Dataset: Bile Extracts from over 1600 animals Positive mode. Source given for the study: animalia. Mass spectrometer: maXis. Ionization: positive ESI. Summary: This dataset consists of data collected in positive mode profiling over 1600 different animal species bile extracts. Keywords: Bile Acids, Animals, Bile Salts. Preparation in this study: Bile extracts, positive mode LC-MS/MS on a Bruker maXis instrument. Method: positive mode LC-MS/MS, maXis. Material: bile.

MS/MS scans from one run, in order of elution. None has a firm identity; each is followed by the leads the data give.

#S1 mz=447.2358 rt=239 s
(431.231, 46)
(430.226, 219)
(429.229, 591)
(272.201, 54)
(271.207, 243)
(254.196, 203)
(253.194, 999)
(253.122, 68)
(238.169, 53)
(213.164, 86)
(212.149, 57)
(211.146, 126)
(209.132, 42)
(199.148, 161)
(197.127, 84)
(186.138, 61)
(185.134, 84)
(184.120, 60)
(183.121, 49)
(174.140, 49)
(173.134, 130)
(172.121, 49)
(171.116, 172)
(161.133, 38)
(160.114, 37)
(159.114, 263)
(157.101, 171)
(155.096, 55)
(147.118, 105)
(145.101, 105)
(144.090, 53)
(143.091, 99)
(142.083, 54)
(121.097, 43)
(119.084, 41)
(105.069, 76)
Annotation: Best ion formula, uncertain: C25H35O7+. This scan alone may not settle the call.

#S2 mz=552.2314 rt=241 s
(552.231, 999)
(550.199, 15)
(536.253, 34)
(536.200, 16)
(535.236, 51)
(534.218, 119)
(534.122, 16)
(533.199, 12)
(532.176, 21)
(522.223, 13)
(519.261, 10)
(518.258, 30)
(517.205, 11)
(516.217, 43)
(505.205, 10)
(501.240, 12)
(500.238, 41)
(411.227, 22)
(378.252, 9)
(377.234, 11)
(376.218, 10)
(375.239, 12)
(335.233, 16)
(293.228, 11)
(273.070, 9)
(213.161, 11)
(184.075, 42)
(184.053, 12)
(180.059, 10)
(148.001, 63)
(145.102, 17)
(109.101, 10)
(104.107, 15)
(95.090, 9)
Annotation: Losses from the precursor: CH2O to 522.223. Low-mass fragments fit 145.102 C11H13+, 109.101 C8H13+, 104.107 C5H14NO+.

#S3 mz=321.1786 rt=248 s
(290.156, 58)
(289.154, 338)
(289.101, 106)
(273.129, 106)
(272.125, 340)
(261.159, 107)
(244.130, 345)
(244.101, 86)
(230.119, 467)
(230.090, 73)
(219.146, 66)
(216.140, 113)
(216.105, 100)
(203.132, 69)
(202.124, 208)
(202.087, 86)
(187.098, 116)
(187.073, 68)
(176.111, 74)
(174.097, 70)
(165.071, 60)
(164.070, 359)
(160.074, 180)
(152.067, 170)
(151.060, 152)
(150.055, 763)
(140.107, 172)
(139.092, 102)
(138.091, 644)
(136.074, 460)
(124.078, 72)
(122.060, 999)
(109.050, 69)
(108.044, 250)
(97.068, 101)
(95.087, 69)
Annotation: Tentative formulas, best first: C17H25N2O4+ (81% of fragment height). Losses from the precursor: CH4O to 289.154, C2H4O2 to 261.159. Low-mass fragments fit 95.087 C7H11+.

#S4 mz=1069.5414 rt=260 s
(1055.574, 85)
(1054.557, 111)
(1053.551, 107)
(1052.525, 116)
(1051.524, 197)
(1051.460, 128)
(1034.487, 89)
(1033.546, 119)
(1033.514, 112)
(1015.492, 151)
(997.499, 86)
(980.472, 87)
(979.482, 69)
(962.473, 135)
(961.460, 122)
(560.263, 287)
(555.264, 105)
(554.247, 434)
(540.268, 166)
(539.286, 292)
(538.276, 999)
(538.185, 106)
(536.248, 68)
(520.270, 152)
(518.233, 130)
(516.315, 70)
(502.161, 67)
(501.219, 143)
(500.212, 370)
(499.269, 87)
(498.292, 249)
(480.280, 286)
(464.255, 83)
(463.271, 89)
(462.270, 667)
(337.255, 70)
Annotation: Composition C52H90KN2O14S2+; not identified further. Another ion of the same compound would help confirm this.

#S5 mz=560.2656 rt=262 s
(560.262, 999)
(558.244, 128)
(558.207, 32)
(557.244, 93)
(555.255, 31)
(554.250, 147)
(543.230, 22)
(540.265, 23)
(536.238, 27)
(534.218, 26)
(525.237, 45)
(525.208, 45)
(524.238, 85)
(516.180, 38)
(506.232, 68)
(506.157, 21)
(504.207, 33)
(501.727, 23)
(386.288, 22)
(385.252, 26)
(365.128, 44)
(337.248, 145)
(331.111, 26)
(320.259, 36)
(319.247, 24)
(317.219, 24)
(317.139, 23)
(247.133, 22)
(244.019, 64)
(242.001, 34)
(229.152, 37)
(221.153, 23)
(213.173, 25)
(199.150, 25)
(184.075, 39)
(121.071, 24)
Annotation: Losses from the precursor: 3 H2O to 506.232, C4H8 to 504.207.

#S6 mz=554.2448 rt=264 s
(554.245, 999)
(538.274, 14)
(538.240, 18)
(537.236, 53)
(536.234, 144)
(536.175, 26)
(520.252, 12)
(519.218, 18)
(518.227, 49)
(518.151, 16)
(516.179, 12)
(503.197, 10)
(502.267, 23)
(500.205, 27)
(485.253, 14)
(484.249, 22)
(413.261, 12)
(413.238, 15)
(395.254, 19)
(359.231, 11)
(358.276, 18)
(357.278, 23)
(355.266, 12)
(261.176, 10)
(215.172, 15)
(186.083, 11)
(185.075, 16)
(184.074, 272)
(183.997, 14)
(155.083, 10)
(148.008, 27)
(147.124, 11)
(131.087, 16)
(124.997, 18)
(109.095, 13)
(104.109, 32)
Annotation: Losses from the precursor: H2O to 536.234, 2 H2O to 518.227.

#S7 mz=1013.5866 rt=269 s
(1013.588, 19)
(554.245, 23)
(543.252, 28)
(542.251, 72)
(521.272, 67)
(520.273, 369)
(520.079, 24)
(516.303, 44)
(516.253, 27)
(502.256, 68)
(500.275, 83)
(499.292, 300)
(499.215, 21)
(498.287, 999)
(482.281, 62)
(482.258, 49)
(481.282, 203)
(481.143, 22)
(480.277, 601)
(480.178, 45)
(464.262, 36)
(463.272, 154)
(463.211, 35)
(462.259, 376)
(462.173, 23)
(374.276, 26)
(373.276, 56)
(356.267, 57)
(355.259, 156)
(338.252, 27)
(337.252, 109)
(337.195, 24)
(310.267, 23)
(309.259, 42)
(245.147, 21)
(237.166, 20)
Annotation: Best ion formula, uncertain: C52H89N2O13S2+. Another ion of the same compound would help confirm this.

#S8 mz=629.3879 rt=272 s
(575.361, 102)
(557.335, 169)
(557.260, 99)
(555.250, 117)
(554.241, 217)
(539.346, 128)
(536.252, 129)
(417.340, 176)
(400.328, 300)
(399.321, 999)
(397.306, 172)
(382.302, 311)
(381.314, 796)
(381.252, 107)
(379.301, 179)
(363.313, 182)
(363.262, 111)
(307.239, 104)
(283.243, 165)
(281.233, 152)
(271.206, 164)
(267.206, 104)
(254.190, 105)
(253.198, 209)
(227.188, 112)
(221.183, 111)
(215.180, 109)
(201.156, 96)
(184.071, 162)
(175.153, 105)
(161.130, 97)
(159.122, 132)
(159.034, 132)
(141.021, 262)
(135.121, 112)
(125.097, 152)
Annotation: Composition C33H57O11+; not identified further. This scan alone may not settle the call. Much of the strong signal is not assigned to this ion.

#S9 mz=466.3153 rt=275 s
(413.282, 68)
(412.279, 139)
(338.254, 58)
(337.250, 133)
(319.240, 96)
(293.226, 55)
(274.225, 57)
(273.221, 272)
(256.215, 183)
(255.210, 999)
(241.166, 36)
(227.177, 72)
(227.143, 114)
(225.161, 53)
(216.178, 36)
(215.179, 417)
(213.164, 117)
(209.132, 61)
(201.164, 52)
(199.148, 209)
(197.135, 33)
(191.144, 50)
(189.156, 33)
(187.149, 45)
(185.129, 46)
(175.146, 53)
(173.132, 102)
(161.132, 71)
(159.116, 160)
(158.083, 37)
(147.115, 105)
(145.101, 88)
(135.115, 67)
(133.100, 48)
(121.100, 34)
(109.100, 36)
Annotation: Composition C26H44NO6+; not identified further. Class: Steroids and steroid derivatives. This scan alone may not settle the call.

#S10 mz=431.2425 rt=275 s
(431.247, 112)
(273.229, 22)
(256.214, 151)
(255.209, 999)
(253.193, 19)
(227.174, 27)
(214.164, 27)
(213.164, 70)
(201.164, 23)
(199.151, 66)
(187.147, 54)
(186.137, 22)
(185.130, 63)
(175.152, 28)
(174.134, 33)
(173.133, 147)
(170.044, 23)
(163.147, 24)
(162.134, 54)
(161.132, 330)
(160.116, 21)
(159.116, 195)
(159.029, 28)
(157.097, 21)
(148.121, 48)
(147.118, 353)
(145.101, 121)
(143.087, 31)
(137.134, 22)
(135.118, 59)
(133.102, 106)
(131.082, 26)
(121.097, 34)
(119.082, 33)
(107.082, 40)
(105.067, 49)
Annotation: [M+H-2H2O]+ of C25H38O8; probably Androsterone glucuronide, CC12CCC3C(CCC4CC(OC5OC(C(=O)O)C(O)C(O)C5O)CCC43C)C1CCC2=O or a near isomer. Class: Steroids and steroid derivatives.
Ranked candidates for C25H38O8 [M+H-2H2O]+: Androsterone glucuronide, CC12CCC3C(CCC4CC(OC5OC(C(=O)O)C(O)C(O)C5O)CCC43C)C1CCC2=O: 82% | 5alpha-dihydrotestosterone 17-O-(beta-glucuronate), CC12CCC(=O)CC1CCC1C2CCC2(C)C(OC3OC(C(=O)O)C(O)C(O)C3O)CCC12: 6% | not listed: 12%

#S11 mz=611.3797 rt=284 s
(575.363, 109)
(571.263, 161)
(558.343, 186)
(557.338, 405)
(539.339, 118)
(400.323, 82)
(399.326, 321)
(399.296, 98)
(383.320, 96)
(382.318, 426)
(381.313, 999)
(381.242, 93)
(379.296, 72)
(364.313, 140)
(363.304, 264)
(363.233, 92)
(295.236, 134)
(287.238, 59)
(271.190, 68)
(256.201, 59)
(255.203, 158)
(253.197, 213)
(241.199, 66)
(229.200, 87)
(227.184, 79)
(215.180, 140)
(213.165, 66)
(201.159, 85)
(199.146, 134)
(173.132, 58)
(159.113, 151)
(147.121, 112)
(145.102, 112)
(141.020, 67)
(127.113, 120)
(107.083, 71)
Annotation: Best ion formula, uncertain: C33H55O10+. Another ion of the same compound would help confirm this.

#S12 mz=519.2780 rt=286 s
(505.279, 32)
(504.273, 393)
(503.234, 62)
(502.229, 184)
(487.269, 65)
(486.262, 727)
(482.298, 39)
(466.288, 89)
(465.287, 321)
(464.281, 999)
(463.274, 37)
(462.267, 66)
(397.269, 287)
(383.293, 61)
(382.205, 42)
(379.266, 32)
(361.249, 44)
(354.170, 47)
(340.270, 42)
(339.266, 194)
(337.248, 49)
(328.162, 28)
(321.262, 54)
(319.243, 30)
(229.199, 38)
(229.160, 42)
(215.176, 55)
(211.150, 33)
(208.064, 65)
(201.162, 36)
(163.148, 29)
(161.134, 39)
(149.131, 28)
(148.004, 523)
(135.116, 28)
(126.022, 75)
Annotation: Best ion formula, uncertain: C27H44NaO6S+. Another ion of the same compound would help confirm this. Much of the strong signal is not assigned to this ion.

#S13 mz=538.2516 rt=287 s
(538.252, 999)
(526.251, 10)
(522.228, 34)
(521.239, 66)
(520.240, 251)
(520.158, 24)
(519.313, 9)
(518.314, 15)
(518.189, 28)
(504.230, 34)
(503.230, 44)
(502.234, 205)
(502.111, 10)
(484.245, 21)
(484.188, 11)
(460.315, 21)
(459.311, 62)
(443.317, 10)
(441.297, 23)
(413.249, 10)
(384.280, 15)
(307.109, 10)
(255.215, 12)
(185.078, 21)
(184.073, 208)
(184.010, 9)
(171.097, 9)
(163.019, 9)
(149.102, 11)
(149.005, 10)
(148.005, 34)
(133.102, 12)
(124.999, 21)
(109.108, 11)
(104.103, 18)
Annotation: Tentative formulas, best first: C27H35F3N3O5+ (65% of fragment height). Losses from the precursor: H2O to 520.240, 2 H2O to 502.234.

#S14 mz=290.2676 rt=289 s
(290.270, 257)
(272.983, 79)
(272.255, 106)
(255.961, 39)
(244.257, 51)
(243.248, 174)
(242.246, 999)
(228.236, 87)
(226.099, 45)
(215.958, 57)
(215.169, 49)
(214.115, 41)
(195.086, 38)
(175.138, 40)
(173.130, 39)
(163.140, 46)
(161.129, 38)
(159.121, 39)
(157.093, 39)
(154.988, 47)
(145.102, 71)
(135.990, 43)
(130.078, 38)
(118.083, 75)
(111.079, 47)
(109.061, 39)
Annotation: Likely formula C16H35NO3 ([M+H]+, ion C16H36NO3+).

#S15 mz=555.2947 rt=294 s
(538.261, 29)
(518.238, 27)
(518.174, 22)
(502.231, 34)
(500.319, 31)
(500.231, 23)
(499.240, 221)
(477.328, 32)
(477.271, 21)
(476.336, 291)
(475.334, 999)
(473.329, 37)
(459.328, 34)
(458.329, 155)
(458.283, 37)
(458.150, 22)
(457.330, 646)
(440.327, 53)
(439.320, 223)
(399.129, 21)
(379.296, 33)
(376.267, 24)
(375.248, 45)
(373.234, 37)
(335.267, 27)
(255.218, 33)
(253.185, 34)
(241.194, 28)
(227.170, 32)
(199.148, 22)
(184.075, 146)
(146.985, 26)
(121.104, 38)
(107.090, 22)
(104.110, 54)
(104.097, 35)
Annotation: Likely formula C27H48O8S ([M+Na]+, ion C27H48NaO8S+). Much of the strong signal is not assigned to this ion.
